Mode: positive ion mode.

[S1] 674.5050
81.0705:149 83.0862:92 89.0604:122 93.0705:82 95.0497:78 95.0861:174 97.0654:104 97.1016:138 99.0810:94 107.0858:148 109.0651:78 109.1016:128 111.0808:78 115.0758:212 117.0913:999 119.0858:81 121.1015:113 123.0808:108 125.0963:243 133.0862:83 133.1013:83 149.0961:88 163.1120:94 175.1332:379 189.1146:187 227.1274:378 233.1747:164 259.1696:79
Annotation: [M+NH4]+ of C33H68O12; best candidate, uncertain: PPG (11), CC(O)COC(C)COC(C)COC(C)COC(C)COC(C)COC(C)COC(C)COC(C)COC(C)COC(C)CO. A better scan would help confirm this. Confidence 0.65. It comes off at 290 s.
Annotated peaks: 81.0705 C6H9+; 83.0862 C6H11+; 89.0604 C4H9O2+; 93.0705 C7H9+; 95.0497 C6H7O+; 95.0861 C7H11+; 97.0654 C6H9O+; 97.1016 C7H13+; 99.0810 C6H11O+; 107.0858 C8H11+; 109.0651 C7H9O+; 109.1016 C8H13+; 111.0808 C7H11O+; 115.0758 C6H11O2+; 117.0913 C6H13O2+; 119.0858 C9H11+; 121.1015 C9H13+; 123.0808 C8H11O+; 133.0862 C6H13O3+; 133.1013 C10H13+; 149.0961 C10H13O+; 163.1120 C11H15O+; 175.1332 C9H19O3+; 189.1146 C12H15NO+•; 227.1274 C12H19O4+; 233.1747 C12H25O4+; 259.1696 C17H23O2+
Chance of each structure for C33H68O12 [M+NH4]+: 0.65 PPG (11), CC(O)COC(C)COC(C)COC(C)COC(C)COC(C)COC(C)COC(C)COC(C)COC(C)COC(C)CO; 0.35 none of these

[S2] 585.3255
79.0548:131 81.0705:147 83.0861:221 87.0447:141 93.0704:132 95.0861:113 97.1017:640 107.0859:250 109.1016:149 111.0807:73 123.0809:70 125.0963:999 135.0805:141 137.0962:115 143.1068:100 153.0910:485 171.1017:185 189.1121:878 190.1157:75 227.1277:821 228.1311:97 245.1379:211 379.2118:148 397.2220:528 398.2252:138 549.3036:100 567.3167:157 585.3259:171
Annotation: Best ion formula, uncertain: C30H49O11+. It comes off at 293 s.
Annotated peaks: 79.0548 C6H7+; 81.0705 C6H9+; 83.0861 C6H11+; 87.0447 C4H7O2+; 93.0704 C7H9+; 95.0861 C7H11+; 97.1017 C7H13+; 107.0859 C8H11+; 109.1016 C8H13+; 111.0807 C7H11O+; 123.0809 C8H11O+; 135.0805 C9H11O+; 137.0962 C9H13O+; 143.1068 C8H15O2+; 153.0910 C9H13O2+; 171.1017 C9H15O3+; 189.1121 C9H17O4+; 227.1277 C12H19O4+; 245.1379 C12H21O5+; 379.2118 C21H31O6+; 397.2220 C21H33O7+; 567.3167 C30H47O10+ (H2O lost); 585.3259 C30H49O11+ (precursor)

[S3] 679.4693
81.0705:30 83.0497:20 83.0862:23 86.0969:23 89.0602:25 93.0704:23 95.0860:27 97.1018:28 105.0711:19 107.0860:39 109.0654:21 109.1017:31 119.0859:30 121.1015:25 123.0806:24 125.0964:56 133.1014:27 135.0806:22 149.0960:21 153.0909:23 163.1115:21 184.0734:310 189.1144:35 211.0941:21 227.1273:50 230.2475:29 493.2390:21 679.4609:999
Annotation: Low-mass fragments fit 133.1014 C10H13+, 121.1015 C9H13+, 119.0859 C9H11+, 109.1017 C8H13+, 109.0654 C7H9O+, 107.0860 C8H11+, 97.1018 C7H13+, 95.0860 C7H11+, 93.0704 C7H9+, 89.0602 C4H9O2+, 86.0969 C5H12N+, 83.0862 C6H11+, 83.0497 C5H7O+, 81.0705 C6H9+. It comes off at 288 s.

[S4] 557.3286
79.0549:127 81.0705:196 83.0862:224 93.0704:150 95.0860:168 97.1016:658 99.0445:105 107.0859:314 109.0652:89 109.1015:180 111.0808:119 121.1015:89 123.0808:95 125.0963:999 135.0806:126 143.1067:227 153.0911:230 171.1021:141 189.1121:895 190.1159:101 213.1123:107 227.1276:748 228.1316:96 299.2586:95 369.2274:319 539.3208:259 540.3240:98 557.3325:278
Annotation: Best ion formula, uncertain: C29H49O10+. Another ion of the same compound would help confirm this. Confidence 0.72. It comes off at 290 s.
Annotated peaks: 79.0549 C6H7+; 81.0705 C6H9+; 83.0862 C6H11+; 93.0704 C7H9+; 95.0860 C7H11+; 97.1016 C7H13+; 99.0445 C5H7O2+; 107.0859 C8H11+; 109.0652 C7H9O+; 109.1015 C8H13+; 111.0808 C7H11O+; 121.1015 C9H13+; 123.0808 C8H11O+; 135.0806 C9H11O+; 143.1067 C8H15O2+; 153.0911 C9H13O2+; 171.1021 C9H15O3+; 189.1121 C9H17O4+; 213.1123 C11H17O4+; 227.1276 C12H19O4+; 299.2586 C18H35O3+; 369.2274 C20H33O6+; 539.3208 C29H47O9+ (H2O lost); 557.3325 C29H49O10+ (precursor)

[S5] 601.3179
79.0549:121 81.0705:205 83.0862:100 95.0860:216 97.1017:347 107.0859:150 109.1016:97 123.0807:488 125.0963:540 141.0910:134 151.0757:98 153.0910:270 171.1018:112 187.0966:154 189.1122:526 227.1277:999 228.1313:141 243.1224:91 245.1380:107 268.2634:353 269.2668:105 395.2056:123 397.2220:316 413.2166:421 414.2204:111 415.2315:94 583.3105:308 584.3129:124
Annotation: Ion C30H49O12+, likely [M+H]+ of C30H48O12; structure open. A better scan would help confirm this. Confidence 0.73. It comes off at 289 s.
Annotated peaks: 79.0549 C6H7+; 81.0705 C6H9+; 83.0862 C6H11+; 95.0860 C7H11+; 97.1017 C7H13+; 107.0859 C8H11+; 109.1016 C8H13+; 123.0807 C8H11O+; 141.0910 C8H13O2+; 151.0757 C9H11O2+; 153.0910 C9H13O2+; 171.1018 C9H15O3+; 187.0966 C9H15O4+; 189.1122 C9H17O4+; 227.1277 C12H19O4+; 243.1224 C12H19O5+; 245.1380 C12H21O5+; 395.2056 C21H31O7+; 397.2220 C21H33O7+; 413.2166 C21H33O8+; 415.2315 C21H35O8+; 583.3105 C30H47O11+ (H2O lost)

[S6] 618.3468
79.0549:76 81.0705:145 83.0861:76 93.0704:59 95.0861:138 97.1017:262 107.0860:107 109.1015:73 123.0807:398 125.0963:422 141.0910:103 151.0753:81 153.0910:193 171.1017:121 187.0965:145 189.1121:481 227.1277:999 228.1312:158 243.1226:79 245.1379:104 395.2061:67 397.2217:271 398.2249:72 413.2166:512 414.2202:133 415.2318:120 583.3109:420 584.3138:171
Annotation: Mass differences fit H2O + NH3 to 583.3109. Low-mass fragments fit 109.1015 C8H13+, 107.0860 C8H11+, 97.1017 C7H13+, 95.0861 C7H11+, 93.0704 C7H9+, 83.0861 C6H11+, 81.0705 C6H9+, 79.0549 C6H7+. Formula candidates: C30H52NO12+ (score 0.47, explains 88%). It comes off at 289 s.

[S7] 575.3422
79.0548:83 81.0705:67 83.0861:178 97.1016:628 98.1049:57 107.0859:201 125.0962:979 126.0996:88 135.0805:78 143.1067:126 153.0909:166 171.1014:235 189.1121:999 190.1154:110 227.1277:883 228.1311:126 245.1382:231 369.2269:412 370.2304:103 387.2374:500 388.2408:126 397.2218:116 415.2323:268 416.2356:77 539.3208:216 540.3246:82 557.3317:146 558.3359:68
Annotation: Best ion formula, uncertain: C29H51O11+. It comes off at 289 s.
Annotated peaks: 79.0548 C6H7+; 81.0705 C6H9+; 83.0861 C6H11+; 97.1016 C7H13+; 107.0859 C8H11+; 135.0805 C9H11O+; 143.1067 C8H15O2+; 153.0909 C9H13O2+; 171.1014 C9H15O3+; 189.1121 C9H17O4+; 227.1277 C12H19O4+; 245.1382 C12H21O5+; 369.2269 C20H33O6+; 387.2374 C20H35O7+; 397.2218 C21H33O7+; 415.2323 C21H35O8+; 539.3208 C29H47O9+ (2 H2O lost); 557.3317 C29H49O10+ (H2O lost)

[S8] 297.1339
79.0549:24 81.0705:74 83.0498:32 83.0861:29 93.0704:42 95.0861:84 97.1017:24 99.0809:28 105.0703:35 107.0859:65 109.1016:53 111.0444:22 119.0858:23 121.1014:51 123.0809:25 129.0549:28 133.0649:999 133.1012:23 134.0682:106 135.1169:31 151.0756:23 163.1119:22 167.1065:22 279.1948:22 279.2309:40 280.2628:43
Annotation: Ion C15H21O6+, likely [M+H]+ of C15H20O6; structure open. Confidence 0.75. It comes off at 288 s.
Annotated peaks: 81.0705 C6H9+; 93.0704 C7H9+; 95.0861 C7H11+; 107.0859 C8H11+; 109.1016 C8H13+; 121.1014 C9H13+; 133.0649 C9H9O+

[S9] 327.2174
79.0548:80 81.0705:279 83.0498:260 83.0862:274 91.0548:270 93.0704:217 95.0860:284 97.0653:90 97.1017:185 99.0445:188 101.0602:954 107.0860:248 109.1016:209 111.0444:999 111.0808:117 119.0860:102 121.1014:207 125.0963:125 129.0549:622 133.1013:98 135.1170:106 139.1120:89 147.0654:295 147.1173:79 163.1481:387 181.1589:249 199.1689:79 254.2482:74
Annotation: Best ion formula, uncertain: C18H31O5+. Confidence 0.85. It comes off at 290 s.
Annotated peaks: 79.0548 C6H7+; 81.0705 C6H9+; 83.0498 C5H7O+; 83.0862 C6H11+; 91.0548 C7H7+; 93.0704 C7H9+; 95.0860 C7H11+; 97.0653 C6H9O+; 97.1017 C7H13+; 99.0445 C5H7O2+; 101.0602 C5H9O2+; 107.0860 C8H11+; 109.1016 C8H13+; 111.0444 C6H7O2+; 111.0808 C7H11O+; 119.0860 C9H11+; 121.1014 C9H13+; 129.0549 C6H9O3+; 133.1013 C10H13+; 135.1170 C10H15+; 139.1120 C9H15O+; 147.0654 C6H11O4+; 147.1173 C11H15+; 163.1481 C12H19+; 181.1589 C12H21O+; 199.1689 C12H23O2+

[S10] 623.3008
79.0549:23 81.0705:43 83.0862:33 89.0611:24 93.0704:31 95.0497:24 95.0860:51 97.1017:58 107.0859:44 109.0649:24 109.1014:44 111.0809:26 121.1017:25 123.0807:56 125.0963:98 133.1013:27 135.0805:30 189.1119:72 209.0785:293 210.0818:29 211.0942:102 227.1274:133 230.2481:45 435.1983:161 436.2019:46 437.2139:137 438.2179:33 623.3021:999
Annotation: Best ion formula, uncertain: C30H48NaO12+. Confidence 0.58. It comes off at 289 s.
Annotated peaks: 79.0549 C6H7+; 81.0705 C6H9+; 83.0862 C6H11+; 93.0704 C7H9+; 95.0497 C6H7O+; 95.0860 C7H11+; 97.1017 C7H13+; 107.0859 C8H11+; 109.0649 C7H9O+; 109.1014 C8H13+; 111.0809 C7H11O+; 121.1017 C9H13+; 123.0807 C8H11O+; 133.1013 C10H13+; 135.0805 C9H11O+; 189.1119 C9H17O4+; 209.0785 C9H14NaO4+; 211.0942 C9H16NaO4+; 227.1274 C12H19O4+; 435.1983 C21H32NaO8+; 437.2139 C21H34NaO8+; 623.3021 C30H48NaO12+ (precursor)

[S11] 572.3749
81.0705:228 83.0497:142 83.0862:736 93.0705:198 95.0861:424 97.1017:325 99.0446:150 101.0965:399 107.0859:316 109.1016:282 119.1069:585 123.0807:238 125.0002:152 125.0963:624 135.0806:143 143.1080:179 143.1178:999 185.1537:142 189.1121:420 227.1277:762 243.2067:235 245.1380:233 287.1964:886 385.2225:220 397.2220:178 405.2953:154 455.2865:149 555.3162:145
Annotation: Low-mass fragments fit 123.0807 C8H11O+, 119.1069 C6H15O2+, 109.1016 C8H13+, 107.0859 C8H11+, 101.0965 C6H13O+, 99.0446 C5H7O2+, 97.1017 C7H13+, 95.0861 C7H11+, 93.0705 C7H9+, 83.0862 C6H11+, 83.0497 C5H7O+, 81.0705 C6H9+. It comes off at 293 s.

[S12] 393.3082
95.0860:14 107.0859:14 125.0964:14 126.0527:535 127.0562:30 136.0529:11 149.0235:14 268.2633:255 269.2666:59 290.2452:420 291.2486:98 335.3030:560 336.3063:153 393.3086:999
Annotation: Likely Myristamidopropyl betaine, CCCCCCCCCCCCCC(=O)NCCC[N+](C)(C)CC(=O)[O-] or a close isomer (C21H42N2O3, [M+Na]+). Likely class: Carboxylic acids and derivatives. Confidence 0.72. It comes off at 291 s.
Annotated peaks: 126.0527 C4H9NNaO2+; 268.2633 C17H34NO+; 290.2452 C17H33NNaO+; 335.3030 C19H40N2NaO+ (C2H2O2 lost); 393.3086 C21H42N2NaO3+ (precursor)
Chance of each structure for C21H42N2O3 [M+Na]+: 0.72 Myristamidopropyl betaine, CCCCCCCCCCCCCC(=O)NCCC[N+](C)(C)CC(=O)[O-]; 0.28 none of these

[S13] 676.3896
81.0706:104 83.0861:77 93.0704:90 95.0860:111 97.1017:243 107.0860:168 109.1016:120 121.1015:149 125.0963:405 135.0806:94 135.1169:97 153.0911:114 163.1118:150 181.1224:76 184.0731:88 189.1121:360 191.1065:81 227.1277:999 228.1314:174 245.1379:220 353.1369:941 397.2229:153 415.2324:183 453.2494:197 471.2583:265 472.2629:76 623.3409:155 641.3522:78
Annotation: Low-mass fragments fit 135.1169 C10H15+, 121.1015 C9H13+, 109.1016 C8H13+, 107.0860 C8H11+, 97.1017 C7H13+, 95.0860 C7H11+, 93.0704 C7H9+, 83.0861 C6H11+, 81.0706 C6H9+. It comes off at 293 s.

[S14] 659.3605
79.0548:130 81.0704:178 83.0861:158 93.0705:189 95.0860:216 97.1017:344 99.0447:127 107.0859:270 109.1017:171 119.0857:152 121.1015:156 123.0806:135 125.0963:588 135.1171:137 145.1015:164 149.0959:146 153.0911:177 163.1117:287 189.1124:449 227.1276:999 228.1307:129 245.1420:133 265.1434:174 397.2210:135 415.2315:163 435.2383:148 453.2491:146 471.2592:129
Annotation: Low-mass fragments fit 145.1015 C11H13+, 135.1171 C10H15+, 121.1015 C9H13+, 119.0857 C9H11+, 109.1017 C8H13+, 107.0859 C8H11+, 99.0447 C5H7O2+, 97.1017 C7H13+, 95.0860 C7H11+, 93.0705 C7H9+, 83.0861 C6H11+, 81.0704 C6H9+, 79.0548 C6H7+. Formula candidates: C33H55O13+ (score 0.13, explains 100%). It comes off at 288 s.

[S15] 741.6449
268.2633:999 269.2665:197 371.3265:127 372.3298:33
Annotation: Best ion formula, uncertain: C42H85N4O6+. Confidence 0.81. It comes off at 292 s.
Annotated peaks: 268.2633 C17H34NO+; 371.3265 C21H43N2O3+
Chance of each structure for C21H42N2O3 [2M+H]+: 0.30 Myristamidopropyl betaine, CCCCCCCCCCCCCC(=O)NCCC[N+](C)(C)CC(=O)[O-]; 0.70 none of these

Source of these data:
Species: Homo sapiens
Instrument: Q Exactive
Preparation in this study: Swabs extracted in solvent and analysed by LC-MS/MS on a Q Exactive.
Material: skin swab
Area: left
Data set: MS Group 3 through 3
Accession: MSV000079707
